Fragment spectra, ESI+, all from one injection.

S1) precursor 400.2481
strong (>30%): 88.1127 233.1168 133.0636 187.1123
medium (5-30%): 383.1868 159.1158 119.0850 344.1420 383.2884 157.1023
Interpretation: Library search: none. No formula scored well. Fragments with one fitting formula: 119.0850 C9H11+, 88.1127 C5H14N+. It comes off at 1.0 min.

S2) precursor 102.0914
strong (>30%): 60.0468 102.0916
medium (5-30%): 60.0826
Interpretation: Best ion formula, uncertain: C5H12NO+. It comes off at 1.0 min.

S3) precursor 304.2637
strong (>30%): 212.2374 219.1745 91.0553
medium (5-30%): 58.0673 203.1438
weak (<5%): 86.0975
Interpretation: Best ion formula, uncertain: C20H34NO+. This spectrum alone may not be enough to confirm it. It comes off at 0.8 min.
Peak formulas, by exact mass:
- 219.1745 C15H23O+ loss of C5H11N
- 212.2374 C14H30N+ loss of C6H4O
- 203.1438 C14H19O+
Possible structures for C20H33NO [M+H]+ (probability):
- 0.10 CCCCCCCC(=O)Nc1c(C(C)C)cccc1C(C)C (in silico)
- 0.90 other

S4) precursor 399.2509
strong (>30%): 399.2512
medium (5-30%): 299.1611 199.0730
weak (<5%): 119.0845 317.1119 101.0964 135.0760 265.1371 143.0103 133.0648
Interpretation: [M+H]+ of C18H39O7P, probably Tri(butoxyethyl)phosphate, CCCCOCCOP(=O)(OCCOCCCC)OCCOCCCC. Likely class: Organic phosphoric acids and derivatives. It comes off at 1.2 min.
Peak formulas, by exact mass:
- 399.2512 C18H40O7P+ precursor
- 299.1611 C12H28O6P+ from *OP(=O)(OCCOCCCC)OCCOCCCC
- 199.0730 C6H16O5P+
- 143.0103 C2H8O5P+
- 133.0648 C9H9O+
- 119.0845 C9H11+
- 101.0964 C6H13O+ from *CCOCCCC
Possible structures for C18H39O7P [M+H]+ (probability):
- 0.81 Tri(butoxyethyl)phosphate, CCCCOCCOP(=O)(OCCOCCCC)OCCOCCCC
- 0.19 other

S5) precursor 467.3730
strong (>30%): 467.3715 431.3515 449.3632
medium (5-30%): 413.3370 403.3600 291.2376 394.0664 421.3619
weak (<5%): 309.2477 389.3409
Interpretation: Best ion formula, uncertain: C28H51O5+. A better scan would help confirm this. It comes off at 1.1 min.
Peak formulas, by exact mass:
- 467.3715 C28H51O5+ precursor
- 449.3632 C28H49O4+ loss of H2O
- 431.3515 C28H47O3+ loss of 2 H2O
- 389.3409 C26H45O2+ loss of C2H6O3
Possible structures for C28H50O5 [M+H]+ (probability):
- 0.11 CC(C)C(C)CCC(C)C1CC(O)C2C3C(O)C(O)C4(O)CC(O)CCC4(C)C3CCC12C
- 0.89 other

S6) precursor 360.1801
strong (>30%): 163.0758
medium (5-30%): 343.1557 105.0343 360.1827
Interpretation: [M+NH4]+ of C20H22O5; a weak lead is Di(propylene glycol) dibenzoate, CC(COCC(C)OC(=O)c1ccccc1)OC(=O)c1ccccc1 or something close to it. It comes off at 0.9 min.
Peak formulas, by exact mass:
- 360.1827 C20H26NO5+ precursor
- 343.1557 C20H23O5+ loss of NH3
- 163.0758 C10H11O2+
- 105.0343 C7H5O+
Possible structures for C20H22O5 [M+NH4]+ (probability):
- 0.40 Di(propylene glycol) dibenzoate, CC(COCC(C)OC(=O)c1ccccc1)OC(=O)c1ccccc1
- 0.08 3-(3-benzoyloxypropoxy)propyl benzoate, O=C(OCCCOCCCOC(=O)c1ccccc1)c1ccccc1
- 0.04 2-(2-benzoyloxypropoxy)propyl benzoate, CC(COC(=O)c1ccccc1)OCC(C)OC(=O)c1ccccc1
- 0.03 2-(1-benzoyloxypropan-2-yloxy)propyl benzoate, CC(COC(=O)c1ccccc1)OC(C)COC(=O)c1ccccc1
- 0.45 other

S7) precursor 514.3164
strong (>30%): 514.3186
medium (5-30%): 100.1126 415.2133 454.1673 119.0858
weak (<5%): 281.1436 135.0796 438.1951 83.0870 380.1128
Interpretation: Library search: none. No formula scored well. Fragments with one fitting formula: 119.0858 C9H11+, 100.1126 C6H14N+. It comes off at 0.7 min.

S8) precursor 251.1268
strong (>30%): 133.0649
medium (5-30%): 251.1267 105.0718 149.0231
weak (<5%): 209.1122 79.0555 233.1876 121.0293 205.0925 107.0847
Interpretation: Best ion formula, uncertain: C14H19O4+. A better scan would help confirm this. It comes off at 1.0 min.
Peak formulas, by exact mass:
- 251.1267 C14H19O4+ precursor
- 149.0231 C8H5O3+
- 133.0649 C9H9O+

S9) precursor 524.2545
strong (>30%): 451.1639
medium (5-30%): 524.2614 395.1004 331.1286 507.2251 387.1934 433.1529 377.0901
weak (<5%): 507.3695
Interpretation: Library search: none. No formula scored well. It comes off at 0.9 min.

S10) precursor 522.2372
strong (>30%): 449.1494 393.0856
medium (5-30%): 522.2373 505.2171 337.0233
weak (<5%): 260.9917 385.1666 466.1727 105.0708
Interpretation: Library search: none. Ranked ion formulas (unconfirmed): C23H40NO10S+, score 0.32. It comes off at 0.9 min.

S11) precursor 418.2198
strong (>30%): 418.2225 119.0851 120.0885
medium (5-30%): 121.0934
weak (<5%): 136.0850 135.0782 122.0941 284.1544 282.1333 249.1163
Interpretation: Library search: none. Ranked ion formulas (unconfirmed): C18H32N3O8+, score 0.40. Fragments with one fitting formula: 119.0851 C9H11+. It comes off at 0.6 min.

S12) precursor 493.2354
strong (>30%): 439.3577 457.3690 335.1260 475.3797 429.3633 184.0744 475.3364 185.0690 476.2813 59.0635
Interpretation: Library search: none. No formula scored well. It comes off at 1.1 min.

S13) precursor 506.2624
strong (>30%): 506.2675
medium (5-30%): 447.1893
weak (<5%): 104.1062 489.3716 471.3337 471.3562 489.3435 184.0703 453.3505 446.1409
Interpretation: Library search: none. No formula scored well. Losses from the precursor: C3H9N to 447.1893. Fragments with one fitting formula: 104.1062 C5H14NO+. Often a marker: 104.1062 (choline); isomers are possible. It comes off at 1.1 min.

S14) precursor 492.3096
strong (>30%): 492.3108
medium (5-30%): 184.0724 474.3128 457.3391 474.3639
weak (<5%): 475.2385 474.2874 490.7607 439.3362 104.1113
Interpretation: Probably LPC 16:2, C24H46NO7P, as [M+H]+. It comes off at 1.1 min.

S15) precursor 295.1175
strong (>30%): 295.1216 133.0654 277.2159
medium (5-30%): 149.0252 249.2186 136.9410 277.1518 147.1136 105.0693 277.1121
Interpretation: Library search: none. No formula scored well. Fragments with one fitting formula: 105.0693 C8H9+. It comes off at 0.6 min.

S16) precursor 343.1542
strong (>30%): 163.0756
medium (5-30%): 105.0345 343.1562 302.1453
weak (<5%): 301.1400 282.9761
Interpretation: Tentatively Di(propylene glycol) dibenzoate, CC(COCC(C)OC(=O)c1ccccc1)OC(=O)c1ccccc1 (C20H22O5, [M+H]+). Likely class: Benzene and substituted derivatives. It comes off at 0.9 min.
Peak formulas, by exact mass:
- 343.1562 C20H23O5+ precursor
- 163.0756 C10H11O2+
- 105.0345 C7H5O+
Possible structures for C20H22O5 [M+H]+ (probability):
- 0.69 Di(propylene glycol) dibenzoate, CC(COCC(C)OC(=O)c1ccccc1)OC(=O)c1ccccc1
- 0.09 2-(2-benzoyloxypropoxy)propyl benzoate, CC(COC(=O)c1ccccc1)OCC(C)OC(=O)c1ccccc1
- 0.08 3-(3-benzoyloxypropoxy)propyl benzoate, O=C(OCCCOCCCOC(=O)c1ccccc1)c1ccccc1
- 0.08 2-(1-benzoyloxypropan-2-yloxy)propyl benzoate, CC(COC(=O)c1ccccc1)OC(C)COC(=O)c1ccccc1
- 0.06 other

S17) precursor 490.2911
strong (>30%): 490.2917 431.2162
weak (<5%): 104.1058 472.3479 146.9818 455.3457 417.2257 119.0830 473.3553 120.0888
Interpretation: Tentatively the lipid LPC 14:0 (C22H46NO7P, [M+Na]+). It comes off at 1.1 min.
Peak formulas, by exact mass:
- 490.2917 C22H46NNaO7P+ precursor
- 431.2162 C19H37NaO7P+ loss of C3H9N
- 146.9818 C2H5NaO4P+

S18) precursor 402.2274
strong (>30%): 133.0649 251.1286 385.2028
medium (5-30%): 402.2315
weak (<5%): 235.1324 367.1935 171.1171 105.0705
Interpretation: Best ion formula, uncertain: C23H32NO5+. It comes off at 0.9 min.
Peak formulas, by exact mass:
- 402.2315 C23H32NO5+ precursor
- 385.2028 C23H29O5+ loss of NH3
- 251.1286 C14H19O4+
- 235.1324 C14H19O3+
- 133.0649 C9H9O+

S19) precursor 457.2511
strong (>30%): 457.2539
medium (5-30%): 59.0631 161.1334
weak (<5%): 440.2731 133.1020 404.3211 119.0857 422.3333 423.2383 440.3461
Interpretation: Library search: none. No formula scored well. Fragments with one fitting formula: 161.1334 C12H17+, 133.1020 C10H13+, 119.0857 C9H11+. It comes off at 0.9 min.

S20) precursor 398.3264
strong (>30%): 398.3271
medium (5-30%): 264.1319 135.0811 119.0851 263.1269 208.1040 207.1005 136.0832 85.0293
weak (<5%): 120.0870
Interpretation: Best ion formula, uncertain: C23H44NO4+. It comes off at 1.1 min.

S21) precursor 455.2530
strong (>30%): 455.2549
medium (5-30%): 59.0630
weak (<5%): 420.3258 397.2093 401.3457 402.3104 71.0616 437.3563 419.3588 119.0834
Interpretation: Best ion formula, uncertain: C26H35N2O5+. This ion alone may not settle the call. It comes off at 1.0 min.

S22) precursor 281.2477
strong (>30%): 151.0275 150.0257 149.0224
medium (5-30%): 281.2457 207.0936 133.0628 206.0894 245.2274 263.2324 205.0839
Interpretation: The ion is C18H33O2+. This ion alone may not settle the call. Some main peaks are unassigned, so the spectrum may be mixed. It comes off at 1.1 min.

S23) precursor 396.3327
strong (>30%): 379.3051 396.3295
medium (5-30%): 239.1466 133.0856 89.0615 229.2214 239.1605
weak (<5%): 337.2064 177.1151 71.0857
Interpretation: Best ion formula, uncertain: C20H46NO6+. This spectrum alone may not be enough to confirm it. It comes off at 1.1 min.
Peak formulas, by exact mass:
- 396.3295 C20H46NO6+ precursor
- 379.3051 C20H43O6+ loss of NH3
- 133.0856 C6H13O3+

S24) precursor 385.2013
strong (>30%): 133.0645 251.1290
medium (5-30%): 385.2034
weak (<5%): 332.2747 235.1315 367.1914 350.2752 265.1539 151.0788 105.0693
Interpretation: Likely formula C23H28O5 ([M+H]+, ion C23H29O5+). It comes off at 1.0 min.
Peak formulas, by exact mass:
- 385.2034 C23H29O5+ precursor
- 367.1914 C23H27O4+ loss of H2O
- 251.1290 C14H19O4+
- 235.1315 C14H19O3+
- 133.0645 C9H9O+

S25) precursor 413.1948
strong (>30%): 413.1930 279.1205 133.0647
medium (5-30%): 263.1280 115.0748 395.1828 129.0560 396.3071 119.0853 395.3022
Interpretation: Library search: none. No formula scored well. Losses from the precursor: H2O to 395.1828. Fragments with one fitting formula: 119.0853 C9H11+. It comes off at 0.8 min.

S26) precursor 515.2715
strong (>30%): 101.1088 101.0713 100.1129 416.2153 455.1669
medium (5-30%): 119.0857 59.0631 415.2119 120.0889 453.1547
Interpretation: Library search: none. No formula scored well. Fragments with one fitting formula: 119.0857 C9H11+, 101.0713 C4H9N2O+, 100.1129 C6H14N+. It comes off at 0.7 min.

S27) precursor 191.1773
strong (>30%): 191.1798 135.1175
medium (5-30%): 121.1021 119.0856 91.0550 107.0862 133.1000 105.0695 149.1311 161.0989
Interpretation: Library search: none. No formula scored well. Fragments with one fitting formula: 105.0695 C8H9+. It comes off at 0.9 min.

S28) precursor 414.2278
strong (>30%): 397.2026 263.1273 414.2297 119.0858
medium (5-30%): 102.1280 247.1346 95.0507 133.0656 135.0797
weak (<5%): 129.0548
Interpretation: Likely formula C24H28O5 ([M+NH4]+, ion C24H32NO5+). It comes off at 1.0 min.
Peak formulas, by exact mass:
- 414.2297 C24H32NO5+ precursor
- 397.2026 C24H29O5+ loss of NH3
- 263.1273 C15H19O4+
- 135.0797 C9H11O+
- 133.0656 C9H9O+
- 129.0548 C6H9O3+
- 119.0858 C9H11+

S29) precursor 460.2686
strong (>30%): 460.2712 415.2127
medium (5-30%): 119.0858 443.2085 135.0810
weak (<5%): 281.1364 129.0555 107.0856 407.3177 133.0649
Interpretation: Best ion formula, uncertain: C26H38NO6+. It comes off at 0.6 min.
Peak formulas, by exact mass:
- 460.2712 C26H38NO6+ precursor
- 415.2127 C24H31O6+ loss of C2H7N
- 281.1364 C15H21O5+
- 135.0810 C9H11O+
- 119.0858 C9H11+

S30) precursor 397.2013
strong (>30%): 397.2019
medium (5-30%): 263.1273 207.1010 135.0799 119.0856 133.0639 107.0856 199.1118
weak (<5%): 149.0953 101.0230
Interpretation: Best ion formula, uncertain: C24H29O5+. It comes off at 1.1 min.
Peak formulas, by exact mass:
- 397.2019 C24H29O5+ precursor
- 263.1273 C15H19O4+
- 207.1010 C12H15O3+
- 199.1118 C14H15O+
- 149.0953 C10H13O+
- 135.0799 C9H11O+
- 133.0639 C9H9O+
- 119.0856 C9H11+
- 107.0856 C8H11+
- 101.0230 C4H5O3+
Possible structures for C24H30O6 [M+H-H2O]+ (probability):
- 0.10 Dimethyldibenzylidene sorbitol, Cc1ccc(C2OC3COC(c4ccc(C)c(C)c4)OC3C(C(O)CO)O2)cc1C
- 0.03 Cc1cc(C)cc(C2OC3COC(c4cc(C)cc(C)c4)OC3C(C(O)CO)O2)c1
- 0.87 other

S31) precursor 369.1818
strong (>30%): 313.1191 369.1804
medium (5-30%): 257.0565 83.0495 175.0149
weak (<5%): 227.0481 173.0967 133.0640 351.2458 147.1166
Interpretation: Best ion formula, uncertain: C21H25N2O4+. It comes off at 0.8 min.
Peak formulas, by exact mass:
- 369.1804 C21H25N2O4+ precursor
- 313.1191 C17H17N2O4+ loss of C4H8
- 257.0565 C13H9N2O4+
- 173.0967 C12H13O+
- 83.0495 C5H7O+

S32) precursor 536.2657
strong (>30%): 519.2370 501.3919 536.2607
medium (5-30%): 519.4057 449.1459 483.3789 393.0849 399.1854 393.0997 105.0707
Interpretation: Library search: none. No formula scored well. Losses from the precursor: NH3 to 519.2370. Fragments with one fitting formula: 105.0707 C8H9+. It comes off at 1.1 min.

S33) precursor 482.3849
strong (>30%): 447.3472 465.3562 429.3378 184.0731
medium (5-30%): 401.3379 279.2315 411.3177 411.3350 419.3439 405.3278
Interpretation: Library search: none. Ranked ion formulas (unconfirmed): C28H52NO5+, score 0.88. The first would be C28H48O5 as [M+NH4]+. Assuming C28H52NO5+: fragments: 465.3562 C28H49O5+, 447.3472 C28H47O4+, 429.3378 C28H45O3+, 279.2315 C18H31O2+. Losses from the precursor: NH3 to 465.3562, H2O + NH3 to 447.3472. It comes off at 1.1 min.

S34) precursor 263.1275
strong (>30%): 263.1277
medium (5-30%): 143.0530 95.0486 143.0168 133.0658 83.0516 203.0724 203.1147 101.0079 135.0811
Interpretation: The ion is C15H19O4+. A better scan would help confirm this. It comes off at 1.1 min.

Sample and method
Method: reversed-phase LC-MS positive mode QTOF
Run type: pooled QC
Title: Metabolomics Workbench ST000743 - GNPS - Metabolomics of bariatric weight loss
Tags: Metabolomics Workbench, ST000743, MS analysis
